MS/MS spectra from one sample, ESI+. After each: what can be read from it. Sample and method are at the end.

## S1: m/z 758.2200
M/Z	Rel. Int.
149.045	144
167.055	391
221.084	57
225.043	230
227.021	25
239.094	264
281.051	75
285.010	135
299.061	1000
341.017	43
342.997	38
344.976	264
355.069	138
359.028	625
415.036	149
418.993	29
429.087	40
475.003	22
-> Reads as siloxane background ion. RT 9.4 min.

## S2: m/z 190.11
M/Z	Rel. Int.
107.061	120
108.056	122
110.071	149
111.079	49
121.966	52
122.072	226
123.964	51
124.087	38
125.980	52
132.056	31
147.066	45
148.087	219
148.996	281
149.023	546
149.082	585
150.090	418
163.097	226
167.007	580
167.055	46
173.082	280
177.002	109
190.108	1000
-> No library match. No formula scored well. Fragments with one fitting formula: 173.082 C9H9N4+, 149.082 C7H9N4+, 148.087 C8H10N3+, 147.066 C7H7N4+, 132.056 C7H6N3+, 122.072 C6H8N3+, 110.071 C5H8N3+, 108.056 C5H6N3+, 107.061 C6H7N2+. Possible markers: 110.071 (histidine immonium). RT 9.4 min.

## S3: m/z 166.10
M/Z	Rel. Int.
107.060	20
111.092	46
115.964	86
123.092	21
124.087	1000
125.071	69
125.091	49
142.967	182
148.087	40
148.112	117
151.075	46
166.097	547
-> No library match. No formula scored well. RT 9.4 min.

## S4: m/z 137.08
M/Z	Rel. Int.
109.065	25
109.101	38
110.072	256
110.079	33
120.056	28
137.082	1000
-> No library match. No formula scored well. RT 9.5 min.

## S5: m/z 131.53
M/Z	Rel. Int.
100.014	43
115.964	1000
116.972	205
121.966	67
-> Reads as inorganic or metal-containing ion. RT 9.5 min.

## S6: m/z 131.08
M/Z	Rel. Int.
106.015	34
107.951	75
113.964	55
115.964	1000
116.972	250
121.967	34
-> Reads as inorganic or metal-containing ion. RT 9.5 min.

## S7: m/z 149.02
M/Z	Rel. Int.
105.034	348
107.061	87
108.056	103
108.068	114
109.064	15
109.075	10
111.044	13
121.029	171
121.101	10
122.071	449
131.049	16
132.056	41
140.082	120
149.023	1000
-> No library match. No formula scored well. RT 9.6 min.

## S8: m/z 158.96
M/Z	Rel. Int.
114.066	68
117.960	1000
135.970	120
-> Reads as inorganic or metal-containing ion. RT 9.6 min.

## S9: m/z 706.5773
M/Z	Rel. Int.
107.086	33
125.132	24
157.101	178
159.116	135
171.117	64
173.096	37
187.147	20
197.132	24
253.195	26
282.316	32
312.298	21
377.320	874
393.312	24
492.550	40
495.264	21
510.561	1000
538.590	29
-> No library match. No formula scored well. Fragments with one fitting formula: 171.117 C13H15+, 159.116 C12H15+, 157.101 C12H13+. RT 9.6 min.

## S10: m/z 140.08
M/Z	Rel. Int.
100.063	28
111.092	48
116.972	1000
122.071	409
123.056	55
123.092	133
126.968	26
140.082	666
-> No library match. No formula scored well. Fragments with one fitting formula: 122.071 C6H8N3+. RT 9.6 min.

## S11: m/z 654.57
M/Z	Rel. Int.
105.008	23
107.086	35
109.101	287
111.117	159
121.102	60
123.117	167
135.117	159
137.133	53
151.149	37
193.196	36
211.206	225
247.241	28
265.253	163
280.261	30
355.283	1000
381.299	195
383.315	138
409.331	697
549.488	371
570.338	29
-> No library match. No formula scored well. Fragments with one fitting formula: 137.133 C10H17+, 135.117 C10H15+, 123.117 C9H15+, 111.117 C8H15+, 109.101 C8H13+. RT 9.6 min.

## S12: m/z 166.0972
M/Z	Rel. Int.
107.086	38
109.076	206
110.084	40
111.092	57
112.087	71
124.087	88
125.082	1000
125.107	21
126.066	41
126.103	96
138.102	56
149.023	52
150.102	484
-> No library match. No formula scored well. Fragments with one fitting formula: 150.102 C8H12N3+, 138.102 C7H12N3+, 126.103 C6H12N3+, 125.082 C5H9N4+, 124.087 C6H10N3+, 112.087 C5H10N3+, 111.092 C6H11N2+, 109.076 C6H9N2+. RT 9.6 min.

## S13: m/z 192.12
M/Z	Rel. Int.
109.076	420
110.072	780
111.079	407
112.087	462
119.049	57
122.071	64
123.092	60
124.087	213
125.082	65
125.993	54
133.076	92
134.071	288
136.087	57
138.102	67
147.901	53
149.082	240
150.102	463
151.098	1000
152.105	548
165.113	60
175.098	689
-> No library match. No formula scored well. Fragments with one fitting formula: 138.102 C7H12N3+, 124.087 C6H10N3+. RT 9.7 min.

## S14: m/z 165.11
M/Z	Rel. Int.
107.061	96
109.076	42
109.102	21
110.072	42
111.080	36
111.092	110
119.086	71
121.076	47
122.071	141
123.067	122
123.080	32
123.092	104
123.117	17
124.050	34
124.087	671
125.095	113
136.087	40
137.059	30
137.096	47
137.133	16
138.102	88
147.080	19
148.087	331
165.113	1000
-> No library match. No formula scored well. Fragments with one fitting formula: 111.092 C6H11N2+. RT 9.7 min.

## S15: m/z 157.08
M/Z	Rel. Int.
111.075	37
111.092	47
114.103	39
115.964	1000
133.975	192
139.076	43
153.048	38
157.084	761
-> Tentative composition C6H10N3O2+. The selected precursor is its M+1 isotope peak. RT 9.8 min.

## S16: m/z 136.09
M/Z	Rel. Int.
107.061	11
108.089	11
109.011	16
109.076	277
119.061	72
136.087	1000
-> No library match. No formula scored well. RT 9.8 min.

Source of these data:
Organisms in the study include: Homo sapiens, Felis catus
Acquired on: qExactive
Sample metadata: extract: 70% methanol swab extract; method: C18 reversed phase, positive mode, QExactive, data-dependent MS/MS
Dataset: Fermentation Festival Samples GNPS
MassIVE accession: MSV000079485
